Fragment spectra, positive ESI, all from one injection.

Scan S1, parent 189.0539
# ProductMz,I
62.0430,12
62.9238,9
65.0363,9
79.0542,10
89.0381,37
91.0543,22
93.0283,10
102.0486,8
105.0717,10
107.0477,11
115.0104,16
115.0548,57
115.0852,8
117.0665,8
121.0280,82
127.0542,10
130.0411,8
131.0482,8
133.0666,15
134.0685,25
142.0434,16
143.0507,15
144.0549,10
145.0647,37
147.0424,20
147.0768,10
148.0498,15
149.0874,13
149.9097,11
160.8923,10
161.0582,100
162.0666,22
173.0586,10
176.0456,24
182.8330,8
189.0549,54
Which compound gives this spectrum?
Ion formula C11H9O3+; adduct and structure open. A better scan would help confirm this. Retention 9.5 min.

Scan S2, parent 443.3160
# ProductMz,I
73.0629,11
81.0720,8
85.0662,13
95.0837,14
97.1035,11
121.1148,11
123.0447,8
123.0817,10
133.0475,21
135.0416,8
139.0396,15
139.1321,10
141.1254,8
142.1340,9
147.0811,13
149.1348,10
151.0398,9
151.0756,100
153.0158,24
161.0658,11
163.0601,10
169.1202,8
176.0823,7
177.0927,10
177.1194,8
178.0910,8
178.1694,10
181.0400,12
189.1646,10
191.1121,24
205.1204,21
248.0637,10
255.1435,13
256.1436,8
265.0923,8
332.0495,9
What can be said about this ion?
Tentative composition C28H43O4+. A better scan would help confirm this. Retention 9.5 min.

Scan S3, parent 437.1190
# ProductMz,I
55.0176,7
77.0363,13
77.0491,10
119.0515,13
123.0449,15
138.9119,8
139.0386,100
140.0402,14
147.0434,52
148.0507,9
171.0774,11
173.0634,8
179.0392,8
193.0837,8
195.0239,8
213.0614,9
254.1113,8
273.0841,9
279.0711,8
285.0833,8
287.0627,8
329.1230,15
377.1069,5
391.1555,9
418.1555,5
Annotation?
Tentative composition C22H22NaO8+. Retention 9.5 min.
Fragment ions: 55.0176 = C3H3O+; 139.0386 = C7H7O3+; 147.0434 = C9H7O2+; 171.0774 = C10H12NaO+; 193.0837 = C9H14NaO3+

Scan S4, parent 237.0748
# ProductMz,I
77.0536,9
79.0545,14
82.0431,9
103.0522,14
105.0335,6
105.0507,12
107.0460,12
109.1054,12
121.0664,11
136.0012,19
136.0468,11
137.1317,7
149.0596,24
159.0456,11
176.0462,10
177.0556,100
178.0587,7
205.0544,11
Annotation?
C12H13O5+; most likely C12H12O5 as [M+H]+. No structure assigned. Retention 9.6 min.

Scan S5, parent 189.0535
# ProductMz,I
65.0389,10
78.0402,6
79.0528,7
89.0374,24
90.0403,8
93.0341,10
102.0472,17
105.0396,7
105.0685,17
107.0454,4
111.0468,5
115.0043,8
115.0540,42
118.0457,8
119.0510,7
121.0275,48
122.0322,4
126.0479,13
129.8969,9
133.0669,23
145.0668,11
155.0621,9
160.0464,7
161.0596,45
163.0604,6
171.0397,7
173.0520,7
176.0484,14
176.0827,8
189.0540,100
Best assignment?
Ion formula C11H9O3+; adduct and structure open. A better scan would help confirm this. Retention 9.6 min.

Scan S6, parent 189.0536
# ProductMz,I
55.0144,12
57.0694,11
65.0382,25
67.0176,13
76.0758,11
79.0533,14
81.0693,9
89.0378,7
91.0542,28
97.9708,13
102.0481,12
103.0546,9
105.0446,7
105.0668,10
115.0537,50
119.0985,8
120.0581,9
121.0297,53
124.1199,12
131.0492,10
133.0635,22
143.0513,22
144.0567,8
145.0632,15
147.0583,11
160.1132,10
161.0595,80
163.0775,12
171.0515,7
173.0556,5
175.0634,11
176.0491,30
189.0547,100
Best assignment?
Ion formula C11H9O3+; adduct and structure open. A better scan would help confirm this. Retention 9.6 min.

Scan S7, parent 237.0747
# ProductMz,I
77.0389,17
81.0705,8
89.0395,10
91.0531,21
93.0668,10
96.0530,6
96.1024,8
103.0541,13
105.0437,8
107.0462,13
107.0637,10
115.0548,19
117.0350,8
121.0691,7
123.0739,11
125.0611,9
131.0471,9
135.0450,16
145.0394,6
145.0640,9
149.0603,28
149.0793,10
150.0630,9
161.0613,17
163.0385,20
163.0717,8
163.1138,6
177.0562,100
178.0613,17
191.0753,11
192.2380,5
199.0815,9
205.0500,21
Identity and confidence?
Ion formula C12H13O5+; adduct and structure open. Retention 9.7 min.

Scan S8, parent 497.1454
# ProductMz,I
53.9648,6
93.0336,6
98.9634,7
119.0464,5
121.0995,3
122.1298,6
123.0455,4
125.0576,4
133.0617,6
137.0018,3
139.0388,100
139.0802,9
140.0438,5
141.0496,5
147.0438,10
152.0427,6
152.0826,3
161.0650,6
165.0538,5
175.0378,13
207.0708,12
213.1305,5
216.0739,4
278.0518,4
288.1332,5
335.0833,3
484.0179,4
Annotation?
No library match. No formula scored well. Low-mass fragments fit 139.0388 C7H7O3+, 93.0336 C6H5O+. Retention 9.7 min.

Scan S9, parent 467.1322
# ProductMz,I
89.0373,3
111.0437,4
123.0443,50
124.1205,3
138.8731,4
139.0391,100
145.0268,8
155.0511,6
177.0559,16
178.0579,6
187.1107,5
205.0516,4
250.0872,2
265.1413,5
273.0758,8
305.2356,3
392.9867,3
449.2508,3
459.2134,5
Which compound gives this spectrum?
Tentative composition C25H23O9+. A better scan would help confirm this. Retention 9.7 min.
Fragment ions: 123.0443 = C7H7O2+; 139.0391 = C7H7O3+; 187.1107 = C13H15O+; 273.0758 = C15H13O5+

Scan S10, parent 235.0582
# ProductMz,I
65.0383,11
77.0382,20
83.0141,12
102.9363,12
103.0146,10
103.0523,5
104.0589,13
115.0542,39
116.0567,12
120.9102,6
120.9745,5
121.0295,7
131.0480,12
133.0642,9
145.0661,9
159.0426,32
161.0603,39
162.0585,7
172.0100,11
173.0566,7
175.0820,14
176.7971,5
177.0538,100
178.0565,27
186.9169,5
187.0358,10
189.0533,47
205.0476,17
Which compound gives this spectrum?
Ion formula C12H11O5+; adduct and structure open. A better scan would help confirm this. Retention 9.8 min.
Structure candidates for C12H10O5 [M+H]+, most likely first: 7-(Carboxymethoxy)-4-methylcoumarin, Cc1cc(=O)oc2cc(OCC(=O)O)ccc12 (0.13); other (0.87)
Fragment ions: 65.0383 = C5H5+; 77.0382 = C6H5+; 115.0542 = C9H7+; 131.0480 = C9H7O+; 133.0642 = C9H9O+; 161.0603 = C10H9O2+; 177.0538 = C10H9O3+; 189.0533 = C11H9O3+

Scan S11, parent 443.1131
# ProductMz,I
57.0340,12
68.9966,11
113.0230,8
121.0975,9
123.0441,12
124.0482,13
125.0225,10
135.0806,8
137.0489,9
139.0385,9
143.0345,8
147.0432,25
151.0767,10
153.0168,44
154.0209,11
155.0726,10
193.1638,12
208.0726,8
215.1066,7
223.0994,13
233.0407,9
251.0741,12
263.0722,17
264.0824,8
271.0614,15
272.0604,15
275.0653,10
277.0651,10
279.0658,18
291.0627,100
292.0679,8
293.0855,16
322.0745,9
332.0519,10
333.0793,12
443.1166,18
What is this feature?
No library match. No formula scored well. Low-mass fragments fit 139.0385 C7H7O3+, 135.0806 C9H11O+, 123.0441 C7H7O2+, 113.0230 C5H5O3+, 57.0340 C3H5O+. Retention 9.9 min.

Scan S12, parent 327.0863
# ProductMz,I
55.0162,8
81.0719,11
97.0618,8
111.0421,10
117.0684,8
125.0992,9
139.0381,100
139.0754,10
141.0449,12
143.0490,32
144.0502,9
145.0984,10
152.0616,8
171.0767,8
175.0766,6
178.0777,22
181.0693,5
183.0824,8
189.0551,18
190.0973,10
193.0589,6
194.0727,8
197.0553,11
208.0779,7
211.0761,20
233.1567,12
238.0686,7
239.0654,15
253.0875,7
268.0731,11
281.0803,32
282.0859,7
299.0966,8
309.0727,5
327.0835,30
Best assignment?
Tentative composition C18H15O6+. A better scan would help confirm this. Retention 10.1 min.
Fragment ions: 139.0381 = C7H7O3+; 143.0490 = C10H7O+; 178.0777 = C14H10+•; 189.0551 = C11H9O3+; 268.0731 = C16H12O4+•; 281.0803 = C17H13O4+; 327.0835 = C18H15O6+ precursor

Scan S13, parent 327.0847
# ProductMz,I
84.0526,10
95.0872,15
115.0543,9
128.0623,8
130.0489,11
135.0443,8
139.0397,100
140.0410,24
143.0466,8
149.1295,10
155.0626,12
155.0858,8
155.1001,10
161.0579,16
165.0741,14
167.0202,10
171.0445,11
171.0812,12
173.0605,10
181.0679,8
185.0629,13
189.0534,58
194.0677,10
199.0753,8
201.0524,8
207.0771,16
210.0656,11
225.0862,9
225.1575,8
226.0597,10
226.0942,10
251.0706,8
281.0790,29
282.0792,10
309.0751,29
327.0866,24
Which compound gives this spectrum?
Ion formula C18H15O6+; adduct and structure open. A better scan would help confirm this. Retention 10.2 min.

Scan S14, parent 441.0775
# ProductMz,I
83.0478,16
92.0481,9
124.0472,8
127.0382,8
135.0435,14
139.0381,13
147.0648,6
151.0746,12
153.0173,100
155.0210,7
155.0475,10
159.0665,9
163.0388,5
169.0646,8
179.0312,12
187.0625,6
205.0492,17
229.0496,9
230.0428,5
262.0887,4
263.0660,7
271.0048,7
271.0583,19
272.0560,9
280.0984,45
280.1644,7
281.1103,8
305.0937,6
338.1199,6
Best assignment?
Tentative composition C20H18NaO10+. Retention 10.2 min.
Fragment ions: 127.0382 = C6H7O3+; 135.0435 = C8H7O2+; 139.0381 = C7H7O3+; 147.0648 = C6H11O4+; 151.0746 = C9H11O2+; 153.0173 = C7H5O4+; 163.0388 = C9H7O3+; 169.0646 = C12H9O+; 179.0312 = C7H8NaO4+; 205.0492 = C11H9O4+; 229.0496 = C13H9O4+; 271.0048 = C8H8NaO9+; 271.0583 = C15H11O5+

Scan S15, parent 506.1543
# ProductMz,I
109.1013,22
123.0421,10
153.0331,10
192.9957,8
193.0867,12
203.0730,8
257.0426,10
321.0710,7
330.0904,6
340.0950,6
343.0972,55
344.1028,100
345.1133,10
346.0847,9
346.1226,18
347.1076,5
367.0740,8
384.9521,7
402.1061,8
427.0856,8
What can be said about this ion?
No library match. No formula scored well. Losses from the precursor: C6H10O5 to 344.1028. Low-mass fragments fit 109.1013 C8H13+. Retention 10.5 min.

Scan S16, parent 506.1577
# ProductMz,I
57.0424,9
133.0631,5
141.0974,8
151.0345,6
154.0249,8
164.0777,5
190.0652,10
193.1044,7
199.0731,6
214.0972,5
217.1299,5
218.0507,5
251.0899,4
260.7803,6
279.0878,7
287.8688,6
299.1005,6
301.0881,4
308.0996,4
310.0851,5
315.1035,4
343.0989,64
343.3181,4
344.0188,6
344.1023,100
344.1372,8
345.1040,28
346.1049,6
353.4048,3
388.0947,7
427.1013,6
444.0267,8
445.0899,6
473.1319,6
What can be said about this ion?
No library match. Ranked ion formulas (unconfirmed): C23H28N3O8S+ 0.13. Retention 10.6 min.

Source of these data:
Species: Nepenthes x ventrata
Acquired on: Bruker Daltonics maXis series
Sample metadata: method: concentrated injection, positive mode; extract: polar (methanol buffer); treatment: fed Drosophila melanogaster; material: leaf blade; time: 72 h
Title: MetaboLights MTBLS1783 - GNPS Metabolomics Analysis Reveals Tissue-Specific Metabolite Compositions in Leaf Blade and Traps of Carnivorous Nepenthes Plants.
Keywords: GNPS Metabolomics MetaboLights
Accession: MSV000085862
